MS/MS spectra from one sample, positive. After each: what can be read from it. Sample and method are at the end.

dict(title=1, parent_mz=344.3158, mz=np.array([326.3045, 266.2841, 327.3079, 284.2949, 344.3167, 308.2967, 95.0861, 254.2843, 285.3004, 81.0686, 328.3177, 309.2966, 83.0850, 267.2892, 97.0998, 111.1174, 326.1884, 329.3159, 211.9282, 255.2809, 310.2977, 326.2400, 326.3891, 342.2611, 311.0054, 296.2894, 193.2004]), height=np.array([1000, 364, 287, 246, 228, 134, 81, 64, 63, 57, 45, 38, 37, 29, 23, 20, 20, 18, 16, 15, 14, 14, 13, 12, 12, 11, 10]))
Probably Cer 20:0;O2, C20H41NO3, as [M+H]+. Estimated probability 0.89. RT 6.6 min.
Peak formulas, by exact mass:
- m/z 344.3167 C20H42NO3+ precursor
- m/z 326.3045 C20H40NO2+
- m/z 284.2949 C18H38NO+
- m/z 266.2841 C18H36N+
- m/z 254.2843 C17H36N+
- m/z 95.0861 C7H11+

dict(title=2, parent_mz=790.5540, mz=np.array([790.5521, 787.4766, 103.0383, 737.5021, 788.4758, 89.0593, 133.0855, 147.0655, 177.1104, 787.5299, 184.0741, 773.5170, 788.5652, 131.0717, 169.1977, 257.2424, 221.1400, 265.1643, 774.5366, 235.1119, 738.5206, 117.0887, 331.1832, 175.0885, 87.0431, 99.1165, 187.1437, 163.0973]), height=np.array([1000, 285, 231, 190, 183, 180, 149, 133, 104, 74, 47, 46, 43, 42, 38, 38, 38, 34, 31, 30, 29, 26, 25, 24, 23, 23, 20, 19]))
Low-mass fragments fit 163.0973 C8H11N4+, 133.0855 C6H13O3+, 103.0383 C4H7O3+, 99.1165 C7H15+, 89.0593 C4H9O2+, 87.0431 C4H7O2+. Often a marker: 133.0855 (polyethylene glycol unit), 89.0593 (polyethylene glycol unit); isomers are possible. RT 6.6 min.

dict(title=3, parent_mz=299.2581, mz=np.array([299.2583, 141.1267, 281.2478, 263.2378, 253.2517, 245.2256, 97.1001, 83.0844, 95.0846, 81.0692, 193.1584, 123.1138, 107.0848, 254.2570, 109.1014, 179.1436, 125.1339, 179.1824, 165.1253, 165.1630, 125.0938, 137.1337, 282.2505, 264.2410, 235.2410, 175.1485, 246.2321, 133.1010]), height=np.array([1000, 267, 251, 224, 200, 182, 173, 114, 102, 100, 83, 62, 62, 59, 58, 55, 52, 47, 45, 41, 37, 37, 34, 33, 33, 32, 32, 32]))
C18H35O3+; most likely C18H34O3 as [M+H]+. No structure assigned. Estimated probability 0.87. RT 6.7 min.
Peak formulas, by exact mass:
- m/z 299.2583 C18H35O3+ precursor
- m/z 281.2478 C18H33O2+
- m/z 253.2517 C17H33O+
- m/z 245.2256 C18H29+
- m/z 235.2410 C17H31+
- m/z 165.1630 C12H21+
- m/z 141.1267 C9H17O+
- m/z 133.1010 C10H13+
- m/z 109.1014 C8H13+
- m/z 107.0848 C8H11+
- m/z 97.1001 C7H13+
- m/z 95.0846 C7H11+
- m/z 83.0844 C6H11+
- m/z 81.0692 C6H9+
Structure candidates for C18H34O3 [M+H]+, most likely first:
- 0.26 10-Oxooctadecanoic acid, CCCCCCCCC(=O)CCCCCCCCC(=O)O
- 0.05 FA 18:1+1O, CCCCCCCCC1OC1CCCCCCCC(=O)O
- 0.69 none of these

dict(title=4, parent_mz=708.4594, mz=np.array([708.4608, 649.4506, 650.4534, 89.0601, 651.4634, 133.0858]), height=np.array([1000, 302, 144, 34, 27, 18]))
Tentative formulas, best first: C39H67NO8P+ 0.68. The first would be C39H66NO8P as [M+H]+. Low-mass fragments fit 133.0858 C6H13O3+, 89.0601 C4H9O2+. RT 6.6 min.

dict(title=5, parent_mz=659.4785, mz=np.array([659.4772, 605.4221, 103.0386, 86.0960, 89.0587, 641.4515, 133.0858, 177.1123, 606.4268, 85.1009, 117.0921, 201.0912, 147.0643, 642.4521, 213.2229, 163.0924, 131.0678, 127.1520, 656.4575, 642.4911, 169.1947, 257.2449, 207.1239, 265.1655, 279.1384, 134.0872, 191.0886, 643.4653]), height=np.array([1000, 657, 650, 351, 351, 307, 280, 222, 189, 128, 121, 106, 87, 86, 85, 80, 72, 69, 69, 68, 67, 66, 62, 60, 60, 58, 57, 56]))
Low-mass fragments fit 169.1947 C12H25+, 133.0858 C6H13O3+, 103.0386 C4H7O3+, 89.0587 C4H9O2+, 86.0960 C5H12N+, 85.1009 C6H13+. Often a marker: 133.0858 (polyethylene glycol unit), 89.0587 (polyethylene glycol unit), 86.0960 (leucine or isoleucine immonium); isomers are possible. RT 6.6 min.

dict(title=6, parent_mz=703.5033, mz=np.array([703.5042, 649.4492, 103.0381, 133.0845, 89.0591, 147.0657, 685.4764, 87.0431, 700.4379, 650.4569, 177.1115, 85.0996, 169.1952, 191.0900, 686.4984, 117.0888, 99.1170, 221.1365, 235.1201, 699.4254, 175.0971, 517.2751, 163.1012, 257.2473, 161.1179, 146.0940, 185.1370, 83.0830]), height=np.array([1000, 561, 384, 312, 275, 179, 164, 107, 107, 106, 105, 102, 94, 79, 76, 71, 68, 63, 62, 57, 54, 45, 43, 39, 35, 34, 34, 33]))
Low-mass fragments fit 169.1952 C12H25+, 103.0381 C4H7O3+, 99.1170 C7H15+, 89.0591 C4H9O2+, 87.0431 C4H7O2+. Often a marker: 89.0591 (polyethylene glycol unit); isomers are possible. RT 6.6 min.

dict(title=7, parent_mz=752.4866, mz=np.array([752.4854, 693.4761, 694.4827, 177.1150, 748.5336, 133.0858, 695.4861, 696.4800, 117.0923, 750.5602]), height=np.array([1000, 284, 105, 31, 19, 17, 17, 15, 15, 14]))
Tentative formulas, best first: C48H66NO6+ 0.11. Low-mass fragments fit 133.0858 C6H13O3+. RT 6.6 min.

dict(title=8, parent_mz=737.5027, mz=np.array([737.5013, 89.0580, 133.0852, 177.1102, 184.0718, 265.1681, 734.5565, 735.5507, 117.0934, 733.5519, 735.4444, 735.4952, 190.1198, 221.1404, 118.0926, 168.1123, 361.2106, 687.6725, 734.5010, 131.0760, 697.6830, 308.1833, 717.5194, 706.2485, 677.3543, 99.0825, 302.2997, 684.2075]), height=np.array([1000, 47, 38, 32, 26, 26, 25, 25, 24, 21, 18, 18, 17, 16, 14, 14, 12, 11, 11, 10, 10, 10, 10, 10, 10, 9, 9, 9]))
Low-mass fragments fit 168.1123 C8H14N3O+. RT 6.6 min.

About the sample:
Organism: Homo sapiens
MS platform: maXis impact HD
Extract: 90% ethanol-water
Method: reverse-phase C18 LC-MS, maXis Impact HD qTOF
Material: stool (fecal swab)
Study: American Gut Phase 1 - Metabolomics
Tags: human, stool, fecal, metabolome
